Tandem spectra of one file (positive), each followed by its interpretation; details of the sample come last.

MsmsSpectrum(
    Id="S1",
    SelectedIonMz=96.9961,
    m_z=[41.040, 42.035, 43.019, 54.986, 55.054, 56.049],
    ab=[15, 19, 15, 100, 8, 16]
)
Reads as inorganic or metal-containing ion.

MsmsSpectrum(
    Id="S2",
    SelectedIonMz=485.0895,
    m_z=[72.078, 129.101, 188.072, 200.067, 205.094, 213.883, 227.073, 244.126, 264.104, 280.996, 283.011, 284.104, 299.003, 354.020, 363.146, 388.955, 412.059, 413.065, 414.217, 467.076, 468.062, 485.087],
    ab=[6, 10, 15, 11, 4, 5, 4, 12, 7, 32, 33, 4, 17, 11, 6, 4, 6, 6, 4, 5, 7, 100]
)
Neutral losses: NH3 to 468.062. Candidate ion formulas, none certain: C23H16F3N4O3S+, score 0.24.

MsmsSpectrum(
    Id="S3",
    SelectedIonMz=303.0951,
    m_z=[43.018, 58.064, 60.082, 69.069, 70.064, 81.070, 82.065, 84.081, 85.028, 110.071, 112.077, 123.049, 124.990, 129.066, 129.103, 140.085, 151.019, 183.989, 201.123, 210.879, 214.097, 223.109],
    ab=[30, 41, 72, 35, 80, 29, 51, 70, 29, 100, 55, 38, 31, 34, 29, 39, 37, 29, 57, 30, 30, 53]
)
Low-mass fragments fit 110.071 C5H8N3+, 85.028 C4H5O2+, 84.081 C5H10N+, 82.065 C5H8N+, 81.070 C6H9+, 69.069 C5H9+, 58.064 C3H8N+, 43.018 C2H3O+. Possible markers: 110.071 (histidine immonium), 85.028 (the acylcarnitine marker), 84.081 (lysine or pipecolate immonium).

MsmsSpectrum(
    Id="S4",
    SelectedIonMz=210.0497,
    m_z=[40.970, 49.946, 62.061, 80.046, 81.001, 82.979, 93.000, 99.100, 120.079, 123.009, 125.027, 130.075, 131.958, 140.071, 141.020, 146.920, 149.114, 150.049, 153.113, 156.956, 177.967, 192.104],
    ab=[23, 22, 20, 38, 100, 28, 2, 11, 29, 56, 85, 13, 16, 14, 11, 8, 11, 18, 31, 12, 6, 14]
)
No annotation.

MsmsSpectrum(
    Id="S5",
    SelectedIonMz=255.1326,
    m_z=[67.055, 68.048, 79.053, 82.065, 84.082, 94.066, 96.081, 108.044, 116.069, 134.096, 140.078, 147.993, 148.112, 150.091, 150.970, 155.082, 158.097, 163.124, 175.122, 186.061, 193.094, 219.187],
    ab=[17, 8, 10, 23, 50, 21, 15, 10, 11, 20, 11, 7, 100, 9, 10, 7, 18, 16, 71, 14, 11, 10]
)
Tentatively pyrraline, NC(CCCCn1c(C=O)ccc1CO)C(=O)O or a related isomer (C12H18N2O4, [M+H]+).
Fragment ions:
  67.055 C5H7+
  82.065 C5H8N+
  94.066 C6H8N+
  96.081 C6H10N+
  108.044 C6H6NO+
  134.096 C9H12N+
  148.112 C10H14N+
  150.091 C9H12NO+
  155.082 C7H11N2O2+
  175.122 C11H15N2+ (loss of CH4O4)
Ranked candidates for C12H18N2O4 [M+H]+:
  23% pyrraline, NC(CCCCn1c(C=O)ccc1CO)C(=O)O
  77% other

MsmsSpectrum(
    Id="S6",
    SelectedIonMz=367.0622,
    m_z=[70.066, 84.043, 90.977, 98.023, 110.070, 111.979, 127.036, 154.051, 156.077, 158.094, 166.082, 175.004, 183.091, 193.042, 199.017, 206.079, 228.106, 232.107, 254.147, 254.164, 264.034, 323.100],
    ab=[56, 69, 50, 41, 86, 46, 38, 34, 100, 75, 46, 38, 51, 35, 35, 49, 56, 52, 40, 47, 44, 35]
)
Low-mass fragments fit 98.023 C4H4NO2+. Candidate ion formulas, none certain: C8H17N4NaO9P+, score 0.15.

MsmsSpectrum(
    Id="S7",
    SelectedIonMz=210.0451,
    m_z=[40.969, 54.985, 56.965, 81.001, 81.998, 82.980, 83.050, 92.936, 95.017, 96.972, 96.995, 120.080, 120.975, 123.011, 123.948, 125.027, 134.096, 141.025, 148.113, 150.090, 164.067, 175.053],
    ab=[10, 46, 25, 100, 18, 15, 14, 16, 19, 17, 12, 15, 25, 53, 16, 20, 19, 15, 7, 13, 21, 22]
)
Low-mass fragments fit 83.050 C5H7O+.

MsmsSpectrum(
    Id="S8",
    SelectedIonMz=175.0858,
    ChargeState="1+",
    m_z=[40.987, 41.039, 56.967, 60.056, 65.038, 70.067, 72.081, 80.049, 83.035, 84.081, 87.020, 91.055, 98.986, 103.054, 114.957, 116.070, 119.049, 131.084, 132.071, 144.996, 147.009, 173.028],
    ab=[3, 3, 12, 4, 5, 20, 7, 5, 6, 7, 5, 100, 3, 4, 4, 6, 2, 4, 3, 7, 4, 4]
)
Best ion formula, uncertain: C10H11N2O+.
Fragment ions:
  65.038 C5H5+
  80.049 C5H6N+ (loss of C5H5NO)
  91.055 C7H7+ (loss of C3H4N2O)
  103.054 C8H7+ (loss of C2H4N2O)

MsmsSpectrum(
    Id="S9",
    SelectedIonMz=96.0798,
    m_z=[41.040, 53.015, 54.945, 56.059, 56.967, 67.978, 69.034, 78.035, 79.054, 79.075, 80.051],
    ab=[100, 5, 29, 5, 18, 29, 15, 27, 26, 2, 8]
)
Neutral losses: NH3 to 79.054. Low-mass fragments fit 79.054 C6H7+.

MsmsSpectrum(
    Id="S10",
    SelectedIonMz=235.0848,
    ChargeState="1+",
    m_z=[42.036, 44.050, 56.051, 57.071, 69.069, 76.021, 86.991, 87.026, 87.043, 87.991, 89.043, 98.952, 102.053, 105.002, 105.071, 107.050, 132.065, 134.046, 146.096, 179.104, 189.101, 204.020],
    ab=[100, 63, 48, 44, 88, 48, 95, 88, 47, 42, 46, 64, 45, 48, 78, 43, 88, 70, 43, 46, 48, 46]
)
Low-mass fragments fit 132.065 C5H10NO3+, 107.050 C7H7O+, 87.043 C4H7O2+, 69.069 C5H9+.

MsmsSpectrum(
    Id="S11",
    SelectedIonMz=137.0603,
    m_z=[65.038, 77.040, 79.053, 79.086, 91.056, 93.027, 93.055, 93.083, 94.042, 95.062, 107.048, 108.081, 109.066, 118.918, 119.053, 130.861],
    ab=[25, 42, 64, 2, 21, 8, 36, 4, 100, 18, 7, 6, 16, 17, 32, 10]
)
Neutral losses: CO to 109.066, CH2O2 to 91.056, C2H4O2 to 77.040. Low-mass fragments fit 65.038 C5H5+.

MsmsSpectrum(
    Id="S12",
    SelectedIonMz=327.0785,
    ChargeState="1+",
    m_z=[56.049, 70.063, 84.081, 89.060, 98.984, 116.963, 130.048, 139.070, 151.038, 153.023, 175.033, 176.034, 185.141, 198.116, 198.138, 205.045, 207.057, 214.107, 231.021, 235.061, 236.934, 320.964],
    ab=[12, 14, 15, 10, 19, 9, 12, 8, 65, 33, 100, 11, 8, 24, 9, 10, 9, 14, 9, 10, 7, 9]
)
Low-mass fragments fit 89.060 C4H9O2+, 84.081 C5H10N+, 56.049 C3H6N+.

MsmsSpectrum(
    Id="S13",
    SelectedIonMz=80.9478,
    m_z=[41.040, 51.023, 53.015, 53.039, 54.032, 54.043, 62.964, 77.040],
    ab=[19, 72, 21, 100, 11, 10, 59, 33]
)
No annotation.

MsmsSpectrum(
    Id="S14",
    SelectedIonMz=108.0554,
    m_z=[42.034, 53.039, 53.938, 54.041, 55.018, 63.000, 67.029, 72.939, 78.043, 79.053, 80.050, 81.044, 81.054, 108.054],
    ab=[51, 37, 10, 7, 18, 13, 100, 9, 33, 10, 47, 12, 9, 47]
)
Best ion formula, uncertain: C5H6N3+.
Fragment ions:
  42.034 C2H4N+ (loss of C3H2N2)
  53.039 C4H5+ (loss of CHN3)
  67.029 C3H3N2+ (loss of C2H3N)
  81.044 C4H5N2+ (loss of HCN)

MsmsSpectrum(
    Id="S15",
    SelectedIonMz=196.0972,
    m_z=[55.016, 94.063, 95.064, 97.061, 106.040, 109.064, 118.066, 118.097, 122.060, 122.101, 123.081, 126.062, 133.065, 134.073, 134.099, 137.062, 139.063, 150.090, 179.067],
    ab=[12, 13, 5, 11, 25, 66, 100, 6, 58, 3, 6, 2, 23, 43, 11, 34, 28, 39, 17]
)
Best ion formula, uncertain: C10H14NO3+.
Fragment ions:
  106.040 C7H6O+•
  109.064 C7H9O+ (loss of C3H5NO2)
  122.060 C7H8NO+ (loss of C3H6O2)
  123.081 C8H11O+ (loss of C2H3NO2)
  133.065 C9H9O+ (loss of CH5NO2)
  134.073 C9H10O+•
  139.063 C7H9NO2+•

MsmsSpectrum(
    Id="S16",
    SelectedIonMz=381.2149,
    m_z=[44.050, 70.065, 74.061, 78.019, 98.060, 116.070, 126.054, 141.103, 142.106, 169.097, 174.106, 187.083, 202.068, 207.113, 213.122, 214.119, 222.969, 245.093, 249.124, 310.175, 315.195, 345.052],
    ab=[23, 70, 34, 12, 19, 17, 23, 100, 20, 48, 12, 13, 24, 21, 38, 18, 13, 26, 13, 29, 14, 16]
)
Low-mass fragments fit 169.097 C8H13N2O2+, 141.103 C7H13N2O+, 116.070 C5H10NO2+, 98.060 C5H8NO+, 70.065 C4H8N+. Possible markers: 70.065 (proline immonium).

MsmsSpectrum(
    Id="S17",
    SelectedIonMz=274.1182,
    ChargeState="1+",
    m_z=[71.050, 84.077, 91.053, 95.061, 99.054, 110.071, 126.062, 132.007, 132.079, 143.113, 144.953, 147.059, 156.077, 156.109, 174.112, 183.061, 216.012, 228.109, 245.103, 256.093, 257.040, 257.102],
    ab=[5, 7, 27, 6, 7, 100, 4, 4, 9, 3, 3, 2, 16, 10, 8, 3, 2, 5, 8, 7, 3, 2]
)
Tentatively O=C(Cc1ccccc1)NC(Cc1cnc[nH]1)C(=O)O or a related isomer (C14H15N3O3, [M+H]+). This scan alone may not settle the call.
Fragment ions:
  95.061 C5H7N2+
  110.071 C5H8N3+
  156.077 C6H10N3O2+
Ranked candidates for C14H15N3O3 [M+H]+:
  38% O=C(Cc1ccccc1)NC(Cc1cnc[nH]1)C(=O)O
  62% other

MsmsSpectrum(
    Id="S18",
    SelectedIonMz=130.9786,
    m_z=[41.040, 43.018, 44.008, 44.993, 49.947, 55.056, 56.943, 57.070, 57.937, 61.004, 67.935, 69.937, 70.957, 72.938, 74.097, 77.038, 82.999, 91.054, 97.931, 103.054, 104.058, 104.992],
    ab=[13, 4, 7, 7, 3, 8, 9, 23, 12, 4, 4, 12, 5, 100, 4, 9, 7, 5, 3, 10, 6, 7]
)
Likely iron adduct ion: FeC3H7O2+.

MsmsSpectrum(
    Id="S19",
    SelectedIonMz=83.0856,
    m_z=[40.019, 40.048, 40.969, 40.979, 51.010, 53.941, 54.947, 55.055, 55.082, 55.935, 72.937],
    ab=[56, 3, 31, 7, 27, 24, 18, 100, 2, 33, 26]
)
Neutral losses: C2H4 to 55.055. Low-mass fragments fit 55.055 C4H7+.

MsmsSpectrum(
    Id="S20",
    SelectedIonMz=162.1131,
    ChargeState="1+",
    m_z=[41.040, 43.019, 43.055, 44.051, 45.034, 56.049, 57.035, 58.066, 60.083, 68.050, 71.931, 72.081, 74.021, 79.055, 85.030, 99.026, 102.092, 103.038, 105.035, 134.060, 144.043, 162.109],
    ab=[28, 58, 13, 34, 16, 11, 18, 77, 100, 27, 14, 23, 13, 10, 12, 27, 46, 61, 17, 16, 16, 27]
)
Neutral losses: C2H4O2 to 102.092. Low-mass fragments fit 103.038 C4H7O3+, 72.081 C4H10N+, 56.049 C3H6N+, 45.034 C2H5O+.

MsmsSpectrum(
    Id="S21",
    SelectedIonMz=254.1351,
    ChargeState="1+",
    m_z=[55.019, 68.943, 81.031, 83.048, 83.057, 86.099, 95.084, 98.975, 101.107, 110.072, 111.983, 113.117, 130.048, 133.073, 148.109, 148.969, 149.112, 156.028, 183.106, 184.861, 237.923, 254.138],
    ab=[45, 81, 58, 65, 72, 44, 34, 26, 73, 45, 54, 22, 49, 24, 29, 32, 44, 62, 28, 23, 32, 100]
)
Neutral losses: C2H8NO4P to 113.117. Low-mass fragments fit 55.019 C3H3O+.

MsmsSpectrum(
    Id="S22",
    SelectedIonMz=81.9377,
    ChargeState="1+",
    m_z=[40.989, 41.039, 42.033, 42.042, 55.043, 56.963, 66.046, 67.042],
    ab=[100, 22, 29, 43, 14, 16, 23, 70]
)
No confident match or formula.

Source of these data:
Sample origin: Homo sapiens
MS platform: 6545 Q-TOF LC/MS
Study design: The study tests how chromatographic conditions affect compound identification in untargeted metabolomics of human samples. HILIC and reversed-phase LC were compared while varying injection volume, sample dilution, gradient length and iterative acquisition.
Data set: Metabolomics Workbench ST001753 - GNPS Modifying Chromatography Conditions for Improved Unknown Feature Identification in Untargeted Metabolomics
